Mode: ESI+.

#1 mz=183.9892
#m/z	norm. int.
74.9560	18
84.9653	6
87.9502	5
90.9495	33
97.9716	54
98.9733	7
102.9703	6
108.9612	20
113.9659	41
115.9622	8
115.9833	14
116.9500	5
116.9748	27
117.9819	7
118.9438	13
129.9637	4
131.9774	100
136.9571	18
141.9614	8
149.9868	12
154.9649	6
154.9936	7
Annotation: Likely inorganic or metal-containing ion. Confidence 0.80. Elutes at 1.5 min.

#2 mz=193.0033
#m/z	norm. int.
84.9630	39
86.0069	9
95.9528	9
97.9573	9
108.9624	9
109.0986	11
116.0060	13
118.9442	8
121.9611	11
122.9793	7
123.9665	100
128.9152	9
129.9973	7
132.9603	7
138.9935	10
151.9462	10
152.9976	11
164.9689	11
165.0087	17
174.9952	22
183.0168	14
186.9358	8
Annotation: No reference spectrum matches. No formula scored well. Losses from the precursor: CO to 165.0087. Elutes at 1.5 min.

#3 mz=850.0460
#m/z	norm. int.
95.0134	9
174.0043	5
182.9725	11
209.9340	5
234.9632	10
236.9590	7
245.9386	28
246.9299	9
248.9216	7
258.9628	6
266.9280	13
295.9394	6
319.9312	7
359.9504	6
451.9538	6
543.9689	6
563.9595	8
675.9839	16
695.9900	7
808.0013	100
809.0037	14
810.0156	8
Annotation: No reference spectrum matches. No formula scored well. Losses from the precursor: C3H6 to 808.0013. Small ions: 95.0134 C5H3O2+. Elutes at 1.5 min.

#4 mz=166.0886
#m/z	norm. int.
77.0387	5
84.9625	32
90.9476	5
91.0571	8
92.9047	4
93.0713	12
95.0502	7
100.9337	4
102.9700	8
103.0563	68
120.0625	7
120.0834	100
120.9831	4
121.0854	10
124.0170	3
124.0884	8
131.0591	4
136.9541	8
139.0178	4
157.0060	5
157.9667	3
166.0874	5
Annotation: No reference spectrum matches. No formula scored well. Losses from the precursor: CH2O2 to 120.0834. Small ions: 95.0502 C6H7O+, 93.0713 C7H9+. Elutes at 1.5 min.

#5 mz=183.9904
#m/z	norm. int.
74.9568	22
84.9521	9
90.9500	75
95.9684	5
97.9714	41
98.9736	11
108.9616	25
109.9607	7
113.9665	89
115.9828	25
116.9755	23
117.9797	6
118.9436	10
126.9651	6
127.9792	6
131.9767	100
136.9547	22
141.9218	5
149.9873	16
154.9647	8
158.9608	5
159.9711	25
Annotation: Likely inorganic or metal-containing ion. Confidence 0.80. Elutes at 1.5 min.

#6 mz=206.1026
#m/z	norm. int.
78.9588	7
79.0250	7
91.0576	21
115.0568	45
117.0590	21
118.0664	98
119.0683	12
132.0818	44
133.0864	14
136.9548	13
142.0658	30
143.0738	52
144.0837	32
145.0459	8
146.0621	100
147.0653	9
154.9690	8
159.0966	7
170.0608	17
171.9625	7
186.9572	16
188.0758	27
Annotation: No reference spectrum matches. No formula scored well. Small ions: 132.0818 C9H10N+, 118.0664 C8H8N+. Elutes at 1.5 min.

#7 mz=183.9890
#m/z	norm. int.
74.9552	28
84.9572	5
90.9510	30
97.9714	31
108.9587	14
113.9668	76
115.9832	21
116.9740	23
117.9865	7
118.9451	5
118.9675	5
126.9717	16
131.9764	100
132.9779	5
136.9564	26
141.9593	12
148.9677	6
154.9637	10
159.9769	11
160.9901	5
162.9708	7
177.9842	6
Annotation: Likely inorganic or metal-containing ion. Confidence 0.80. Elutes at 1.6 min.

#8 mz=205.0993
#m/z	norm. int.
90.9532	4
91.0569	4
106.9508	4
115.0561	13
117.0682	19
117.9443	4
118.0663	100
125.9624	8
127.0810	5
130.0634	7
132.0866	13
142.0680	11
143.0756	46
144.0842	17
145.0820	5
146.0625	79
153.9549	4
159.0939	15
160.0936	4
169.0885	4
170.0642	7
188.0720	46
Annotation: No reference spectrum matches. Formula candidates: C8H17N2O2S+ 0.18. Losses from the precursor: CH2O2 to 159.0939. Small ions: 118.0663 C8H8N+. Elutes at 1.6 min.

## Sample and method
Mass spectrometer: maXis
Study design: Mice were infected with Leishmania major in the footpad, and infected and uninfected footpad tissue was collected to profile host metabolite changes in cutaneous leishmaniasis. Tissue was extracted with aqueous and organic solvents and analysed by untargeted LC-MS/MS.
Sample metadata: run type: pooled QC
Study: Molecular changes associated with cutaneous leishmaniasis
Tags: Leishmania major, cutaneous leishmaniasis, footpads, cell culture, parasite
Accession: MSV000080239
